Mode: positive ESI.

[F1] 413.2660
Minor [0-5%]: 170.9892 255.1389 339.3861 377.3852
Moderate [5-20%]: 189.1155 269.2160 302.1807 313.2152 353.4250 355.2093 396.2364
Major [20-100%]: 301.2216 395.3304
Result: Tentative composition C24H38NaO4+. A better scan would help confirm this. tR 78.3 min.

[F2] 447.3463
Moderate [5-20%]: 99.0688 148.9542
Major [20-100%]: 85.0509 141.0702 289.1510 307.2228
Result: Tentative composition C28H47O4+. Much of the strong signal is not assigned to this ion. tR 49.2 min.

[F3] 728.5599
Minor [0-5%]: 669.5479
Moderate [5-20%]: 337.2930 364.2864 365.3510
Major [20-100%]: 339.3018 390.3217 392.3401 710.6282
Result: Ion formula C41H79NO7P+; adduct and structure open. A better scan would help confirm this. tR 60.0 min.

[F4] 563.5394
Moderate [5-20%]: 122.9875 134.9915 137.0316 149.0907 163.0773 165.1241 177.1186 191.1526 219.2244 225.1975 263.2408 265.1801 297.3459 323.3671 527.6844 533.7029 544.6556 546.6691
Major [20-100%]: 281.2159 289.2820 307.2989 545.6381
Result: Tentative composition C37H71O3+. Much of the strong signal is not assigned to this ion. tR 63.6 min.

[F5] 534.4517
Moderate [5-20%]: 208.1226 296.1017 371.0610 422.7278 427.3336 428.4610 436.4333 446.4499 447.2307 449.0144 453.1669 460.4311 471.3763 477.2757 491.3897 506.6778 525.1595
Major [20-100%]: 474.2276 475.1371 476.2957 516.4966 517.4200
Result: Tentative composition C33H60NO4+. tR 85.6 min.

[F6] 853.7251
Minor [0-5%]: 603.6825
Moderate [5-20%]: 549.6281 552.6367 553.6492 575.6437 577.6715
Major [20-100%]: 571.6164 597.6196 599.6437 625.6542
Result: Likely formula C53H98O6 ([M+Na]+, ion C53H98NaO6+). Class: Glycerolipids. A better scan would help confirm this. tR 70.5 min.
Fragment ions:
  603.6825 = C43H87+
  597.6196 = C39H81O3+

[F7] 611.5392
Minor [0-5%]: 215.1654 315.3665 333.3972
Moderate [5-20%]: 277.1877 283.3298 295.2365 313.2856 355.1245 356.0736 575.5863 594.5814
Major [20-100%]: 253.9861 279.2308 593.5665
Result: Tentative composition C41H71O3+. tR 57.6 min.
Fragment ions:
  279.2308 = C18H31O2+

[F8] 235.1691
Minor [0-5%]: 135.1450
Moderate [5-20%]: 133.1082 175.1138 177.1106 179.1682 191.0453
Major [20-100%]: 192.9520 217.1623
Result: Tentative composition C15H23O2+. Much of the strong signal is not assigned to this ion. tR 85.7 min.

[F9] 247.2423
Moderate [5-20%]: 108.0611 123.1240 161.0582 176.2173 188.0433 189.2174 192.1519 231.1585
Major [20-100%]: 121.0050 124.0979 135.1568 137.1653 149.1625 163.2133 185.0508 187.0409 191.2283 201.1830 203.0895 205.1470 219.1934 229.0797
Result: Tentative composition C18H31+. Possibly formed in the source. Much of the strong signal is not assigned to this ion. tR 87.6 min.

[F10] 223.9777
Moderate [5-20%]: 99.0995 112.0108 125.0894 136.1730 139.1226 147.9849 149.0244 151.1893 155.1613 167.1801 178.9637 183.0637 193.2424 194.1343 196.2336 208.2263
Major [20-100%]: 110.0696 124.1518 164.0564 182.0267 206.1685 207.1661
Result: No annotation. tR 85.0 min.

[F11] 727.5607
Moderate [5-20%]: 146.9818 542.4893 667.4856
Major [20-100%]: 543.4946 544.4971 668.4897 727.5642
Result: Precursor loses C3H9N to 668.4897. Formula candidates: C44H75N2O6+ 0.09. tR 50.7 min.

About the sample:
Source: Homo sapiens
Mass spectrometer: LTQ Orbitrap Velos
Method: lipidomics, positive mode
Treatment: icMERS-CoV infection
Material: Calu-3 2B4 cells
Time: 12 hours
Dataset: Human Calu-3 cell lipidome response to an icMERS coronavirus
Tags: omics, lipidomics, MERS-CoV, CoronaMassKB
